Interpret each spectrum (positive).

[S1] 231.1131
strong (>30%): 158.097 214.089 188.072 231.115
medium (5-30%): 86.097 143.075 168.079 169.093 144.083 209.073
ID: Ion C13H15N2O2+, likely [M+H]+ of C13H14N2O2; structure open. Eluted at 1.7 min.

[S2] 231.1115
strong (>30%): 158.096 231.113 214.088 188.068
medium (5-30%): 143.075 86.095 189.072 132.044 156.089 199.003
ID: Ion formula probably C13H15N2O2+. Eluted at 1.7 min.

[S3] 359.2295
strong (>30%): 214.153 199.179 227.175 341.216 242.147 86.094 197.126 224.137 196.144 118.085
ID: Fragments with one fitting formula: 118.085 C5H12NO2+. No formula scored well. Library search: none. Eluted at 1.8 min.

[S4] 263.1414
strong (>30%): 104.053 [C4H10NS+]
medium (5-30%): 215.137 132.102 [C6H14NO2+] 120.081 [C8H10N+] 156.073 245.090 103.055 [C8H7+] 217.137 [C10H21N2OS+ (loss of CH2O2)] 198.115 232.115
ID: Ion C11H23N2O3S+, likely [M+H]+ of C11H22N2O3S; structure open. Likely class: Carboxylic acids and derivatives. Eluted at 1.8 min.
Possible structures for C11H22N2O3S [M+H]+ (probability): methionylisoleucine, CCC(C)C(NC(=O)C(N)CCSC)C(=O)O, p=0.37; Met-Leu, CSCCC(N)C(=O)NC(CC(C)C)C(=O)O, p=0.05; none of these, p=0.58

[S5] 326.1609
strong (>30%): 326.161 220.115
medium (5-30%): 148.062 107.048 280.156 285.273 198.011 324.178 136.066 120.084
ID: No formula scored well. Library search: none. Eluted at 1.8 min.

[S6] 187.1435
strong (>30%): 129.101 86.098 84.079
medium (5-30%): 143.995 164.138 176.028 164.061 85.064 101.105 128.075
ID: Ion formula probably C9H19N2O2+. This scan alone may not settle the call. Some main peaks are unassigned, so the spectrum may be mixed. Eluted at 1.9 min.

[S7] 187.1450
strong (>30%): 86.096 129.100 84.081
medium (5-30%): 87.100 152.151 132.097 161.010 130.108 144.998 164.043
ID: Ion formula probably C9H19N2O2+. This scan alone may not settle the call. Some main peaks are unassigned, so the spectrum may be mixed. Eluted at 1.9 min.

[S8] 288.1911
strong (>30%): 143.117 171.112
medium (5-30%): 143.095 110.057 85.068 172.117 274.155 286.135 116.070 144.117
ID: Ion formula probably C13H26N3O4+. Eluted at 1.9 min.

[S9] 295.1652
strong (>30%): 136.076 [C8H10NO+] 295.164 [precursor]
medium (5-30%): 137.079 86.096 [C5H12N+] 119.048 91.051 249.156 278.133 250.146
weak (<5%): 121.069
ID: Ion C15H23N2O4+, likely [M+H]+ of C15H22N2O4; structure open. This scan alone may not settle the call. Eluted at 2.0 min.

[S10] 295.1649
strong (>30%): 136.075 [C8H10NO+]
medium (5-30%): 295.168 [precursor] 91.052 119.048 [C8H7O+] 86.097 [C5H12N+] 137.080 120.052 84.078 293.093 137.097 [C9H13O+]
ID: Ion C15H23N2O4+, likely [M+H]+ of C15H22N2O4; structure open. This scan alone may not settle the call. Eluted at 2.0 min.

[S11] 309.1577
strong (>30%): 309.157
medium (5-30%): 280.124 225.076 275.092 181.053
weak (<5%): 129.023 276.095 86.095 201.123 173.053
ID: Fragments with one fitting formula: 86.095 C5H12N+. No formula scored well. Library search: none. Eluted at 2.0 min.

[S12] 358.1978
strong (>30%): 116.071 [C5H10NO2+] 215.142 [C15H19O+] 86.096 [C5H12N+] 243.133 [C11H19N2O4+] 197.126
medium (5-30%): 118.086 [C5H12NO2+] 350.121 216.149 [C13H18N3+] 229.040 280.053
ID: Ion C16H28N3O6+, likely [M+H]+ of C16H27N3O6; structure open. Eluted at 2.0 min.
Possible structures for C16H27N3O6 [M+H]+ (probability): Glu-Ile-Pro, CCC(C)C(NC(=O)C(N)CCC(=O)O)C(=O)N1CCCC1C(=O)O, p=0.11; Glu-Leu-Pro, CC(C)CC(NC(=O)C(N)CCC(=O)O)C(=O)N1CCCC1C(=O)O, p=0.09; Ile-Glu-Pro, CCC(C)C(N)C(=O)NC(CCC(=O)O)C(=O)N1CCCC1C(=O)O, p=0.07; Leu-Glu-Pro, CC(C)CC(N)C(=O)NC(CCC(=O)O)C(=O)N1CCCC1C(=O)O, p=0.06; none of these, p=0.67

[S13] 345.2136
strong (>30%): 186.122 [C8H16N3O2+] 214.119
medium (5-30%): 201.122 [C9H17N2O3+] 309.159 200.137 116.070 [C5H10NO2+] 345.213 [precursor] 104.073 187.117 197.126
ID: Ion formula probably C15H29N4O5+. This scan alone may not settle the call. Eluted at 2.0 min.
Possible structures for C15H28N4O5 [M+H]+ (probability): Asn-Ile-Val, CCC(C)C(NC(=O)C(N)CC(N)=O)C(=O)NC(C(=O)O)C(C)C, p=0.04; Val-Asn-Ile, CCC(C)C(NC(=O)C(CC(N)=O)NC(=O)C(N)C(C)C)C(=O)O, p=0.03; COC(=O)C(C)(C)NC(=O)C(CC(C)C)NC(=O)CNC(=O)CN, p=0.03; Asn-Val-Ile, CCC(C)C(NC(=O)C(NC(=O)C(N)CC(N)=O)C(C)C)C(=O)O, p=0.03; none of these, p=0.87

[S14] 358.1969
strong (>30%): 116.071 [C5H10NO2+] 86.097 [C5H12N+]
medium (5-30%): 147.111 197.127 [C10H17N2O2+] 209.059 214.138 171.065 [C8H11O4+] 208.059 224.126 [C12H18NO3+] 131.004
ID: Ion C16H28N3O6+, likely [M+H]+ of C16H27N3O6; structure open. Eluted at 2.0 min.
Possible structures for C16H27N3O6 [M+H]+ (probability): Glu-Ile-Pro, CCC(C)C(NC(=O)C(N)CCC(=O)O)C(=O)N1CCCC1C(=O)O, p=0.15; Ile-Glu-Pro, CCC(C)C(N)C(=O)NC(CCC(=O)O)C(=O)N1CCCC1C(=O)O, p=0.14; Leu-Glu-Pro, CC(C)CC(N)C(=O)NC(CCC(=O)O)C(=O)N1CCCC1C(=O)O, p=0.07; none of these, p=0.64

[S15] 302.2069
strong (>30%): 157.132 [C8H17N2O+] 185.127 [C9H17N2O2+]
medium (5-30%): 86.096 [C5H12N+] 158.135 116.070 [C5H10NO2+] 231.174 273.157 144.103
ID: Ion C14H28N3O4+, likely [M+H]+ of C14H27N3O4; structure open. This scan alone may not settle the call. Eluted at 2.1 min.
Possible structures for C14H27N3O4 [M+H]+ (probability): Ala-Ile-Val, CCC(C)C(NC(=O)C(C)N)C(=O)NC(C(=O)O)C(C)C, p=0.28; Ile-Ala-Val, CCC(C)C(N)C(=O)NC(C)C(=O)NC(C(=O)O)C(C)C, p=0.14; Leu-Ala-Val, CC(C)CC(N)C(=O)NC(C)C(=O)NC(C(=O)O)C(C)C, p=0.09; Ala-Leu-Val, CC(C)CC(NC(=O)C(C)N)C(=O)NC(C(=O)O)C(C)C, p=0.07; none of these, p=0.42

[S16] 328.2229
strong (>30%): 116.071 [C5H10NO2+] 185.162 86.097 [C5H12N+]
medium (5-30%): 213.160 110.071 [C5H8N3+] 218.133 293.138 173.144 215.125 185.133 [C14H17+]
ID: Ion C16H30N3O4+, likely [M+H]+ of C16H29N3O4; structure open. Eluted at 2.1 min.
Possible structures for C16H29N3O4 [M+H]+ (probability): Ile-Val-Pro, CCC(C)C(N)C(=O)NC(C(=O)N1CCCC1C(=O)O)C(C)C, p=0.16; Leu-Val-Pro, CC(C)CC(N)C(=O)NC(C(=O)N1CCCC1C(=O)O)C(C)C, p=0.15; Val-Leu-Pro, CC(C)CC(NC(=O)C(N)C(C)C)C(=O)N1CCCC1C(=O)O, p=0.13; Val-Ile-Pro, CCC(C)C(NC(=O)C(N)C(C)C)C(=O)N1CCCC1C(=O)O, p=0.09; none of these, p=0.47

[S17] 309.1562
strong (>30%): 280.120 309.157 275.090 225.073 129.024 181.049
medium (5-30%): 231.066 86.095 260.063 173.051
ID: Fragments with one fitting formula: 86.095 C5H12N+. Often a marker: 86.095 (leucine or isoleucine immonium); isomers are possible. No formula scored well. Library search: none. Eluted at 2.1 min.

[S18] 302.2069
strong (>30%): 157.132 185.129 [C9H17N2O2+] 86.096 [C5H12N+]
medium (5-30%): 116.070 [C5H10NO2+] 257.184 [C13H25N2O3+ (loss of CH3NO)] 279.134 280.170 284.192 302.206 [precursor] 144.107
ID: Ion C14H28N3O4+, likely [M+H]+ of C14H27N3O4; structure open. This scan alone may not settle the call. Eluted at 2.1 min.
Possible structures for C14H27N3O4 [M+H]+ (probability): Ala-Ile-Val, CCC(C)C(NC(=O)C(C)N)C(=O)NC(C(=O)O)C(C)C, p=0.28; Ile-Ala-Val, CCC(C)C(N)C(=O)NC(C)C(=O)NC(C(=O)O)C(C)C, p=0.14; Leu-Ala-Val, CC(C)CC(N)C(=O)NC(C)C(=O)NC(C(=O)O)C(C)C, p=0.09; Ala-Leu-Val, CC(C)CC(NC(=O)C(C)N)C(=O)NC(C(=O)O)C(C)C, p=0.07; none of these, p=0.42

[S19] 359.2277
strong (>30%): 86.097 [C5H12N+] 201.122 [C9H17N2O3+] 116.070 [C5H10NO2+] 132.103 215.139 [C10H19N2O3+] 200.133 211.110 [C13H13N3+•] 183.113
medium (5-30%): 182.130 341.215
ID: Ion C16H31N4O5+, likely [M+H]+ of C16H30N4O5; structure open. This scan alone may not settle the call. Eluted at 2.1 min.

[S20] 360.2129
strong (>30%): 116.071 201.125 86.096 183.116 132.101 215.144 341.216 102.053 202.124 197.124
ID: Ion formula probably C16H30N3O6+. Eluted at 2.1 min.

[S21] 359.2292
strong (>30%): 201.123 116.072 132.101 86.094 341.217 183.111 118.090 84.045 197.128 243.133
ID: Ion formula C16H31N4O5+; adduct and structure open. This scan alone may not settle the call. Eluted at 2.1 min.

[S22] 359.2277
strong (>30%): 341.221 201.124 116.070 [C5H10NO2+] 86.095 [C5H12N+] 118.085 [C5H12NO2+] 132.102 [C6H14NO2+] 214.157 183.114 197.126 229.118 [C10H17N2O4+]
ID: Ion C16H31N4O5+, likely [M+H]+ of C16H30N4O5; structure open. Eluted at 2.1 min.

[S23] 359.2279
strong (>30%): 341.218 [C16H29N4O4+ (loss of H2O)] 116.070 [C5H10NO2+] 215.139 [C10H19N2O3+] 197.128 [C10H17N2O2+] 118.086 [C5H12NO2+] 214.158 [C15H20N+] 224.137 342.217 242.150 [C11H20N3O3+] 201.122 [C9H17N2O3+]
ID: Ion formula probably C16H31N4O5+. Eluted at 2.2 min.

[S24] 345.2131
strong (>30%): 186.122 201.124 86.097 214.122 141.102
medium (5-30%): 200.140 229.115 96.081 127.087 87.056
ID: Ion formula probably C15H29N4O5+. This scan alone may not settle the call. Eluted at 2.2 min.

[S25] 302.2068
strong (>30%): 143.116 [C7H15N2O+] 86.095 [C5H12N+] 171.115
medium (5-30%): 132.102 [C6H14NO2+] 117.066 [C4H9N2O2+] 266.105 116.071 [C5H10NO2+] 139.050 [C6H7N2O2+] 136.070 141.058
ID: Ion C14H28N3O4+, likely [M+H]+ of C14H27N3O4; structure open. This scan alone may not settle the call. Eluted at 2.2 min.
Possible structures for C14H27N3O4 [M+H]+ (probability): Ala-Ile-Val, CCC(C)C(NC(=O)C(C)N)C(=O)NC(C(=O)O)C(C)C, p=0.31; Ile-Ala-Val, CCC(C)C(N)C(=O)NC(C)C(=O)NC(C(=O)O)C(C)C, p=0.09; Ala-Leu-Val, CC(C)CC(NC(=O)C(C)N)C(=O)NC(C(=O)O)C(C)C, p=0.06; Leu-Ala-Val, CC(C)CC(N)C(=O)NC(C)C(=O)NC(C(=O)O)C(C)C, p=0.05; none of these, p=0.49

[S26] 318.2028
strong (>30%): 159.111 [C7H15N2O2+] 187.108
medium (5-30%): 86.096 [C5H12N+] 84.079 116.072 227.173 114.091 [C6H12NO+] 199.181 [C11H23N2O+] 275.164 160.120
ID: Ion C14H28N3O5+, likely [M+H]+ of C14H27N3O5; structure open. This scan alone may not settle the call. Eluted at 2.2 min.
Possible structures for C14H27N3O5 [M+H]+ (probability): Ser-Val-Ile, CCC(C)C(NC(=O)C(NC(=O)C(N)CO)C(C)C)C(=O)O, p=0.16; Ser-Ile-Val, CCC(C)C(NC(=O)C(N)CO)C(=O)NC(C(=O)O)C(C)C, p=0.09; Ser-Leu-Val, CC(C)CC(NC(=O)C(N)CO)C(=O)NC(C(=O)O)C(C)C, p=0.08; Ser-Val-Leu, CC(C)CC(NC(=O)C(NC(=O)C(N)CO)C(C)C)C(=O)O, p=0.06; Leu-Ser-Val, CC(C)CC(N)C(=O)NC(CO)C(=O)NC(C(=O)O)C(C)C, p=0.06; none of these, p=0.55

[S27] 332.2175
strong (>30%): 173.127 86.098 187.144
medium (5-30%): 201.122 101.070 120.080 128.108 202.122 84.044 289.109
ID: Ion formula probably C15H30N3O5+. Eluted at 2.2 min.

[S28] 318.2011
strong (>30%): 173.128 [C8H17N2O2+] 159.111 [C7H15N2O2+] 86.096 [C5H12N+] 102.093
medium (5-30%): 187.106 110.069 202.125 160.116 231.167 116.072
ID: Ion C14H28N3O5+, likely [M+H]+ of C14H27N3O5; structure open. Eluted at 2.2 min.
Possible structures for C14H27N3O5 [M+H]+ (probability): Ser-Val-Ile, CCC(C)C(NC(=O)C(NC(=O)C(N)CO)C(C)C)C(=O)O, p=0.21; Ser-Ile-Val, CCC(C)C(NC(=O)C(N)CO)C(=O)NC(C(=O)O)C(C)C, p=0.13; Ser-Leu-Val, CC(C)CC(NC(=O)C(N)CO)C(=O)NC(C(=O)O)C(C)C, p=0.11; Ser-Val-Leu, CC(C)CC(NC(=O)C(NC(=O)C(N)CO)C(C)C)C(=O)O, p=0.07; Leu-Ser-Val, CC(C)CC(N)C(=O)NC(CO)C(=O)NC(C(=O)O)C(C)C, p=0.06; none of these, p=0.42

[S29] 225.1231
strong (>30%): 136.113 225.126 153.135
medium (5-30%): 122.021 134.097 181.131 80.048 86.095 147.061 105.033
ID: Fragments with one fitting formula: 134.097 C9H12N+, 80.048 C5H6N+. No formula scored well. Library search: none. Eluted at 2.2 min.

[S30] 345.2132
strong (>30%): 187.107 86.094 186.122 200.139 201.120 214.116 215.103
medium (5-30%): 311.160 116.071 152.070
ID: Ion formula probably C15H29N4O5+. Eluted at 2.2 min.

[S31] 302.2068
strong (>30%): 143.117 [C7H15N2O+] 187.107 [C8H15N2O3+] 86.096 [C5H12N+] 171.112 [C8H15N2O2+]
medium (5-30%): 110.069 132.101 [C6H14NO2+] 188.109 185.167 129.102 [C6H13N2O+] 158.092 [C6H12N3O2+]
ID: Ion formula probably C14H28N3O4+. Eluted at 2.2 min.
Possible structures for C14H27N3O4 [M+H]+ (probability): Gly-Ile-Ile, CCC(C)C(NC(=O)C(NC(=O)CN)C(C)CC)C(=O)O, p=0.15; Gly-Ile-Leu, CCC(C)C(NC(=O)CN)C(=O)NC(CC(C)C)C(=O)O, p=0.07; Gly-Leu-Ile, CCC(C)C(NC(=O)C(CC(C)C)NC(=O)CN)C(=O)O, p=0.07; Gly-Leu-Leu, CC(C)CC(NC(=O)C(CC(C)C)NC(=O)CN)C(=O)O, p=0.04; CC(C)CC(N)C(=O)NCC(=O)NC(CC(C)C)C(=O)O, p=0.03; none of these, p=0.64

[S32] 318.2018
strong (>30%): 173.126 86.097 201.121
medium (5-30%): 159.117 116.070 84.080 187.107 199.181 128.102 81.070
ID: Ion formula C14H28N3O5+; adduct and structure open. This scan alone may not settle the call. Some main peaks are unassigned, so the spectrum may be mixed. Eluted at 2.2 min.

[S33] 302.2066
strong (>30%): 143.117 [C7H15N2O+] 187.108 [C8H15N2O3+] 171.113 [C8H15N2O2+]
medium (5-30%): 86.097 [C5H12N+] 175.119 110.070 274.191 144.105 215.104 84.082
ID: Ion formula probably C14H28N3O4+. Eluted at 2.2 min.
Possible structures for C14H27N3O4 [M+H]+ (probability): Val-Ala-Ile, CCC(C)C(NC(=O)C(C)NC(=O)C(N)C(C)C)C(=O)O, p=0.15; Gly-Ile-Ile, CCC(C)C(NC(=O)C(NC(=O)CN)C(C)CC)C(=O)O, p=0.07; Gly-Leu-Ile, CCC(C)C(NC(=O)C(CC(C)C)NC(=O)CN)C(=O)O, p=0.07; Gly-Ile-Leu, CCC(C)C(NC(=O)CN)C(=O)NC(CC(C)C)C(=O)O, p=0.05; Gly-Leu-Leu, CC(C)CC(NC(=O)C(CC(C)C)NC(=O)CN)C(=O)O, p=0.05; none of these, p=0.61

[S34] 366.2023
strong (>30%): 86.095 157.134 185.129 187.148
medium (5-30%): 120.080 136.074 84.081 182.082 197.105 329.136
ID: Ion formula probably C18H28N3O5+. Eluted at 2.2 min.

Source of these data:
Organism or sample type: Homo sapiens
Instrument: maXis
Material: feces
Clinical group: liver cirrhosis
Method: reverse phase C18, ESI positive, maXis II
Extract: methanol-water (1:1)
Dataset: twin study
Accession: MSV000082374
